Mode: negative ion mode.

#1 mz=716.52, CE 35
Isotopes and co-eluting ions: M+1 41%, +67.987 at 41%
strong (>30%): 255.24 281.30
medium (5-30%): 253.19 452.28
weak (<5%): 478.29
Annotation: Ion formula probably C39H75NO8P-. Observed at 4222 s.

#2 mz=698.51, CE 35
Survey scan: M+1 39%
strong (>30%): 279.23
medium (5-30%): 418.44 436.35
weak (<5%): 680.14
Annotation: Ion formula probably C39H73NO7P-. Observed at 4224 s.

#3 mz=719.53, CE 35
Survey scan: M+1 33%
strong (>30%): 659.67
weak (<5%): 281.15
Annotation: Ion formula probably C38H76N2O8P-. Observed at 4235 s.

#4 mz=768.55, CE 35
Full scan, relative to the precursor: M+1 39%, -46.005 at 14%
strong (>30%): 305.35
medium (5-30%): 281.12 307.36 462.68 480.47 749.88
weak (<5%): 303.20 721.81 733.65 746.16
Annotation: Ion formula probably C43H79NO8P-. A better scan would help confirm this. Observed at 4239 s.

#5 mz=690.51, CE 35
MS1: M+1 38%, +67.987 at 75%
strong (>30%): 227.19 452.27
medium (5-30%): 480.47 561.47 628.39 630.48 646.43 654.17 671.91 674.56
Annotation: Ion formula probably C37H73NO8P-. Observed at 4239 s.

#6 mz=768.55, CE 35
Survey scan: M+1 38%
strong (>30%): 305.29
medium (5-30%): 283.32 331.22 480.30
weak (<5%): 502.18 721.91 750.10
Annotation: Ion formula probably C43H79NO8P-. Observed at 4249 s.

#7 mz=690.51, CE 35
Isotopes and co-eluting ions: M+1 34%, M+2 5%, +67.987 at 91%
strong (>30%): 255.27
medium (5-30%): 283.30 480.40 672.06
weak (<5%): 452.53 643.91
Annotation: Ion formula probably C37H73NO8P-. Estimated probability 0.61. Observed at 4252 s.

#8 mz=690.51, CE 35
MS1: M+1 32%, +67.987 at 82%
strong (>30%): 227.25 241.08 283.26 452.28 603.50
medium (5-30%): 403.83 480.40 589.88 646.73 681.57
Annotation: Ion formula probably C37H73NO8P-. Observed at 4275 s.

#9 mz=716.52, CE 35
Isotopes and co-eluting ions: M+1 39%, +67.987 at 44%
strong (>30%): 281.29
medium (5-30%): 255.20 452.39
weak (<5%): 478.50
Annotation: Ion formula probably C39H75NO8P-. This ion alone may not settle the call. Estimated probability 0.63. Observed at 4276 s.

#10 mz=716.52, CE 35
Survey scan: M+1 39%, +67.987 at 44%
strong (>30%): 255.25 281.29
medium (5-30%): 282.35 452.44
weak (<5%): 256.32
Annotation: Ion formula probably C39H75NO8P-. This ion alone may not settle the call. Observed at 4277 s.

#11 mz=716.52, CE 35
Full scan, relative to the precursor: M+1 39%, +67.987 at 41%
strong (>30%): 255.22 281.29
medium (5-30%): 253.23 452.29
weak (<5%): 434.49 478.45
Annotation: Ion formula probably C39H75NO8P-. This ion alone may not settle the call. Observed at 4279 s.

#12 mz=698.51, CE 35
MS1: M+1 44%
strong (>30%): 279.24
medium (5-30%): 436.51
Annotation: Ion formula probably C39H73NO7P-. Observed at 4281 s.

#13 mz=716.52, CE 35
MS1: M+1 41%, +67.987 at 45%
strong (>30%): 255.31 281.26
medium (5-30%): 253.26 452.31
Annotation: Ion formula probably C39H75NO8P-. This ion alone may not settle the call. Observed at 4283 s.

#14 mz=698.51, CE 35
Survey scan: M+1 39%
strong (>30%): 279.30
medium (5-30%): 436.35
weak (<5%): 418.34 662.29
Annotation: Ion formula probably C39H73NO7P-. A better scan would help confirm this. Observed at 4284 s.

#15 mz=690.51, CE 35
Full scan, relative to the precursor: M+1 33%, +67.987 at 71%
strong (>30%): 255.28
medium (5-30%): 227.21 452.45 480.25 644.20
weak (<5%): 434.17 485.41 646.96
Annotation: Ion formula probably C37H73NO8P-. A better scan would help confirm this. Observed at 4286 s.

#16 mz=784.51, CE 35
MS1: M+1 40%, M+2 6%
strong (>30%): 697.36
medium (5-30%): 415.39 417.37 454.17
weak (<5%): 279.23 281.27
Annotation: Ion formula probably C42H75NO10P-. Observed at 4293 s.

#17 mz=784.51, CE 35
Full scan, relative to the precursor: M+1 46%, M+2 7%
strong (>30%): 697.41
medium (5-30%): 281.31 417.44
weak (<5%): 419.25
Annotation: Tentatively the lipid PE 36:4 (C41H74NO8P, [M+HCOO]-). Estimated probability 0.63. Observed at 4296 s.

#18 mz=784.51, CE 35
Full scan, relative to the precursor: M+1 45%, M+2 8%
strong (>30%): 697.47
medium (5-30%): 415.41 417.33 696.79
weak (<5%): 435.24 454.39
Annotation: Ion formula probably C42H75NO10P-. Observed at 4300 s.

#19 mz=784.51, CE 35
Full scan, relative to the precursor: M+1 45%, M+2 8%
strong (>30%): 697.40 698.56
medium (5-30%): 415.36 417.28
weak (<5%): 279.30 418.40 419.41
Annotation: Tentatively the lipid PE 34:1 (C39H76NO8P, [M-H+HCOONa]-). This ion alone may not settle the call. Estimated probability 0.55. Observed at 4300 s.

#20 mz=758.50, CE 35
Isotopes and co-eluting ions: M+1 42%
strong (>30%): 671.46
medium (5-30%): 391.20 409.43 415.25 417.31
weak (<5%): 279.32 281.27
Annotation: Ion formula probably C40H73NO10P-. Observed at 4303 s.

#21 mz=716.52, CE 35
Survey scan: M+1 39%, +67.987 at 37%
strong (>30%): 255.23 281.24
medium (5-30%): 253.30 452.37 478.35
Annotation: Probably PE 34:1, C39H76NO8P, as [M-H]-. Estimated probability 0.75. Observed at 4305 s.

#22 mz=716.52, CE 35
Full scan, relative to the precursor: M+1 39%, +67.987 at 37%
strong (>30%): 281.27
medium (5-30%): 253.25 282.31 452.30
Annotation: Probably PE 34:1, C39H76NO8P, as [M-H]-. A better scan would help confirm this. Estimated probability 0.70. Observed at 4305 s.

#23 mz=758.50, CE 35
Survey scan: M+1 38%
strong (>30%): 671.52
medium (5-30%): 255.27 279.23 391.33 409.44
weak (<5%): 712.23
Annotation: Ion formula probably C40H73NO10P-. A better scan would help confirm this. Observed at 4306 s.

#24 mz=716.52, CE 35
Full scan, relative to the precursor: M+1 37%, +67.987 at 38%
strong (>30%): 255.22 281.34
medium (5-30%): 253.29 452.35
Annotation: Ion formula probably C39H75NO8P-. A better scan would help confirm this. Observed at 4308 s.

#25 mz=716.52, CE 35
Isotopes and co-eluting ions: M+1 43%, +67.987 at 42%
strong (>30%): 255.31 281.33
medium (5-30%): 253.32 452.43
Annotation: Ion formula probably C39H75NO8P-. A better scan would help confirm this. Observed at 4311 s.

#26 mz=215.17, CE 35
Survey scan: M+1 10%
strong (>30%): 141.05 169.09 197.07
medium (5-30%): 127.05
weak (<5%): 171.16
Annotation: Ion formula probably C12H23O3-. Observed at 4315 s.

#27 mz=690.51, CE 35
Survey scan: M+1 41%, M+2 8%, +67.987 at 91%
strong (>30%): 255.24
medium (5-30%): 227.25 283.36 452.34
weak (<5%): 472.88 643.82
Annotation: Ion formula probably C37H73NO8P-. A better scan would help confirm this. Observed at 4315 s.

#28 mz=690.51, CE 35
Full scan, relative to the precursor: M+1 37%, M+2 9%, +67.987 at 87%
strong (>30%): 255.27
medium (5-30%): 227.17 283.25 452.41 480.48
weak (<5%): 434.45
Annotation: Ion formula probably C37H73NO8P-. A better scan would help confirm this. Observed at 4318 s.

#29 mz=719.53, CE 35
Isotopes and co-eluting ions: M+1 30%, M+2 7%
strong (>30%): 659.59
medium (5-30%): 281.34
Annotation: Ion formula probably C38H76N2O8P-. Observed at 4320 s.

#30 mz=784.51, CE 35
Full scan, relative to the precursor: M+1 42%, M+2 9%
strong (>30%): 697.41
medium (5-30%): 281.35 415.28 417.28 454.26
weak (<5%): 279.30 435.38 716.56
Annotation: Tentatively the lipid PS 36:3 (C42H76NO10P, [M-H]-). A better scan would help confirm this. Estimated probability 0.69. Observed at 4321 s.

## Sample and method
Listed for the study as a whole: food metagenome, blank sample
Instrument: LTQ-FT (Thermo Fisher Scientific)
Run details: organism: food metagenome; food: Cheeses (processed)
Dataset: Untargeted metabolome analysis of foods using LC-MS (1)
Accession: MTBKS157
